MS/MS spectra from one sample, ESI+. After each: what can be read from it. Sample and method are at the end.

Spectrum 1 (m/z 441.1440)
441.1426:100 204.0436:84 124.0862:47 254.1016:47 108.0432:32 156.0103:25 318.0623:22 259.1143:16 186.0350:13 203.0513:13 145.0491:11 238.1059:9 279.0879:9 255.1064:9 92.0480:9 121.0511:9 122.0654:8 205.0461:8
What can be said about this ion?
[M+H]+ of C18H24N4O7S, probably Cc1cc(C)nc(NS(=O)(=O)c2ccc(NC3OC(CO)C(O)C(O)C3O)cc2)n1. Estimated probability 0.75. Observed at 1.1 min.
Ranked candidates for C18H24N4O7S [M+H]+: Cc1cc(C)nc(NS(=O)(=O)c2ccc(NC3OC(CO)C(O)C(O)C3O)cc2)n1: 75%; none of these: 25%
Annotated peaks: 108.0432: C6H6NO+; 121.0511: C5H5N4+; 124.0862: C6H10N3+; 145.0491: C6H9O4+; 156.0103: C6H6NO2S+; 203.0513: C12H11OS+; 238.1059: C12H16NO4+; 254.1016: C12H16NO5+ (loss of C6H9N3O2S); 259.1143: C16H19OS+ (loss of C2H6N4O6); 318.0623: C12H16NO7S+ (loss of C6H9N3); 441.1426: precursor

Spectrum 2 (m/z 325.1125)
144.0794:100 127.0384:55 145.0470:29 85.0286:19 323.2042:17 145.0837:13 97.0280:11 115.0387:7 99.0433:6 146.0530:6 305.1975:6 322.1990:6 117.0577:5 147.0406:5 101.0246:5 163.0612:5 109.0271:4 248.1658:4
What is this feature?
The ion is C12H21O10+. This scan alone may not settle the call. Observed at 1.2 min.

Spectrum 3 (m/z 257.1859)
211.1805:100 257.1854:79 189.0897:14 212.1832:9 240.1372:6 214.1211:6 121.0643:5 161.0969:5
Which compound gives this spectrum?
Precursor loses CH2O2 to 211.1805. Ranked ion formulas (unconfirmed): C13H25N2O3+ (score 0.76, explains 42%). If right, neutral C13H24N2O3, [M+H]+. Assuming C13H25N2O3+: fragments: 211.1805 C12H23N2O+, 121.0643 C8H9O+. Observed at 1.3 min.

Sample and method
Source given for the study: food metagenome
Instrument: maXis
Preparation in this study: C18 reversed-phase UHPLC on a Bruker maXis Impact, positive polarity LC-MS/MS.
This injection: material: Raw Honey; setting: food; method: maXis Impact C18 RP-UHPLC positive mode
Title: GFOP CMI workshop test data
Tags: CMI workshop
Repository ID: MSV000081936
